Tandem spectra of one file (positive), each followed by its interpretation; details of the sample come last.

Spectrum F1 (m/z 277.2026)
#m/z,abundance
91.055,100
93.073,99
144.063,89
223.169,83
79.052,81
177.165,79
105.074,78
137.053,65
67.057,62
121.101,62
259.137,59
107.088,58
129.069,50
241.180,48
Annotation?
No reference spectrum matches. Formula: undetermined. Eluted at 15.5 min.

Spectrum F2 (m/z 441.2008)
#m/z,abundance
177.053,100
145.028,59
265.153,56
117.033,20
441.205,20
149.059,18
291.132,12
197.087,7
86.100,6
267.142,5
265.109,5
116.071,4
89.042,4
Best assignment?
[M+H]+ of C24H28N2O6, probably Diferuloyl putrescine, COc1cc(C=CC(=O)NCCCCNC(=O)C=Cc2ccc(O)c(OC)c2)ccc1O. Eluted at 15.6 min.

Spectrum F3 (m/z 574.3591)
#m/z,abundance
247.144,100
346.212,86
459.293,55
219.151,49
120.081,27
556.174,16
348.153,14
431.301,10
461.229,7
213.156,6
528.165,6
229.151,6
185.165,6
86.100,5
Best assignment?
Likely formula C30H47N5O6 ([M+H]+, ion C30H48N5O6+). Eluted at 15.6 min.
Fragment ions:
- m/z 459.293 C25H39N4O4+ (loss of C5H9NO2)
- m/z 431.301 C24H39N4O3+ (loss of C6H9NO3)
- m/z 348.153 C17H22N3O5+
- m/z 346.212 C19H28N3O3+
- m/z 247.144 C14H19N2O2+
- m/z 185.165 C10H21N2O+
- m/z 120.081 C8H10N+

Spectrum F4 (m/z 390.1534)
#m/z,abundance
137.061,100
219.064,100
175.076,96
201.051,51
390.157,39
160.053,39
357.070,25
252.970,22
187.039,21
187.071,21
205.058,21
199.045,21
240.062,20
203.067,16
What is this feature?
Likely formula C20H23NO7 ([M+H]+, ion C20H24NO7+). Eluted at 15.6 min.
Fragment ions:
- m/z 390.157 C20H24NO7+ precursor
- m/z 219.064 C12H11O4+ (loss of C8H13NO3)
- m/z 187.039 C11H7O3+
- m/z 175.076 C11H11O2+

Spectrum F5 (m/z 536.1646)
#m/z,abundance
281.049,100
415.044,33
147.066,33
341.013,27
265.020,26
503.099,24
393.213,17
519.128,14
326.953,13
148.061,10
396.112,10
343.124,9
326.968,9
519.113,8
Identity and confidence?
Reads as siloxane background ion. Eluted at 15.6 min.

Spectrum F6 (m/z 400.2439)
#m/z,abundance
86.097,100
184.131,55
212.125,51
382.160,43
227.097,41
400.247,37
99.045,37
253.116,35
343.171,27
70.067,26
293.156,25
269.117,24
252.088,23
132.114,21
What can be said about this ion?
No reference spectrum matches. Formula: undetermined. Low-mass fragments fit 132.114 C5H14N3O+, 86.097 C5H12N+. Possible markers: 86.097 (leucine or isoleucine immonium). Eluted at 15.5 min.

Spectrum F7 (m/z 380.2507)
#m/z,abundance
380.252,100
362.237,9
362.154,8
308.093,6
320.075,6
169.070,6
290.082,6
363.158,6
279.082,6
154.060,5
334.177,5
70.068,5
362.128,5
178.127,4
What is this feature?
The ion is C18H35N3NaO4+. This ion alone may not settle the call. Eluted at 15.5 min.

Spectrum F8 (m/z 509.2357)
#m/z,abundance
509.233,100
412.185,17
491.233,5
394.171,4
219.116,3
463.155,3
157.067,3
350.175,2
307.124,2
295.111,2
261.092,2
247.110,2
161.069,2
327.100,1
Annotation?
Likely formula C25H34N4O6 ([M+Na]+, ion C25H34N4NaO6+). Likely class: Polypeptides. This ion alone may not settle the call. Eluted at 15.5 min.
Fragment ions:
- m/z 509.233 C25H34N4NaO6+ precursor
- m/z 394.171 C20H25N3NaO4+ (loss of C5H9NO2)
- m/z 307.124 C22H15N2+
- m/z 295.111 C22H15O+
- m/z 261.092 C18H13O2+
- m/z 161.069 C7H10N2NaO+

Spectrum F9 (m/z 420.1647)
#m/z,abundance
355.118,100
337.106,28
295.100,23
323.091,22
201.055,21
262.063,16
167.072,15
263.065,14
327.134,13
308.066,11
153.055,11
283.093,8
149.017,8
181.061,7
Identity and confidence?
Ion formula probably C21H26NO8+. A better scan would help confirm this. Eluted at 15.6 min.
Fragment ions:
- m/z 355.118 C20H19O6+ (loss of CH7NO2)
- m/z 337.106 C20H17O5+ (loss of CH9NO3)
- m/z 323.091 C19H15O5+ (loss of C2H11NO3)
- m/z 201.055 C12H9O3+
- m/z 153.055 C8H9O3+

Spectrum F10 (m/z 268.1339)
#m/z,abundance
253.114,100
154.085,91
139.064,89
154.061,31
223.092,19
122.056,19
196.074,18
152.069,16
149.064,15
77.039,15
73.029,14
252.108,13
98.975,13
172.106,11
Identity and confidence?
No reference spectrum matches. Formula: undetermined. Low-mass fragments fit 77.039 C6H5+, 73.029 C3H5O2+. Eluted at 15.6 min.

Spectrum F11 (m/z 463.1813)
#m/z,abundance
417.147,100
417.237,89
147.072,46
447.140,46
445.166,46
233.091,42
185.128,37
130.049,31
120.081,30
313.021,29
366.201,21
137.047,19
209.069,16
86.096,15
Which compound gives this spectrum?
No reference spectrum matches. Formula: undetermined. Low-mass fragments fit 120.081 C8H10N+, 86.096 C5H12N+. Possible markers: 120.081 (phenylalanine immonium), 86.096 (leucine or isoleucine immonium). Eluted at 15.6 min.

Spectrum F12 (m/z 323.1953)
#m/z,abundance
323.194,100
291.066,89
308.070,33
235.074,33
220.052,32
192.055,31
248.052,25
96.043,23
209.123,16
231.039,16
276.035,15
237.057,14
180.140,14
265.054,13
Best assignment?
Ion formula probably C17H27N2O4+. This ion alone may not settle the call. Much of the strong signal is not assigned to this ion. Eluted at 15.6 min.

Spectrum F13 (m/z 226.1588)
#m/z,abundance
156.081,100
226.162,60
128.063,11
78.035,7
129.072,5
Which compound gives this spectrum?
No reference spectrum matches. Ranked ion formulas (unconfirmed): C16H20N+ (score 0.92, explains 46%). The first would be C16H19N as [M+H]+. Low-mass fragments fit 156.081 C11H10N+. Eluted at 15.4 min.

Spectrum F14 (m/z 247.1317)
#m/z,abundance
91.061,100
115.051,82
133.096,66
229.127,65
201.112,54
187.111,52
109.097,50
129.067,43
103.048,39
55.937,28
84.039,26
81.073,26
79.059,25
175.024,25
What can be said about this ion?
Ion formula probably C15H19O3+. This spectrum alone may not be enough to confirm it. Much of the strong signal is not assigned to this ion. Eluted at 15.5 min.

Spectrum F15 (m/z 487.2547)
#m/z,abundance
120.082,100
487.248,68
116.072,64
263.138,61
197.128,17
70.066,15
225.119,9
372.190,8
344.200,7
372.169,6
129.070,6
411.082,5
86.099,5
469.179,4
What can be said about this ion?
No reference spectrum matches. Formula: undetermined. Low-mass fragments fit 129.070 C10H9+, 120.082 C8H10N+, 70.066 C4H8N+. Possible markers: 120.082 (phenylalanine immonium), 70.066 (proline immonium). Eluted at 15.6 min.

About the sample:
Source given for the study: vinegar
MS platform: Agilent 5977B,  TripleTOF5600
Material: commercial vinegar
Data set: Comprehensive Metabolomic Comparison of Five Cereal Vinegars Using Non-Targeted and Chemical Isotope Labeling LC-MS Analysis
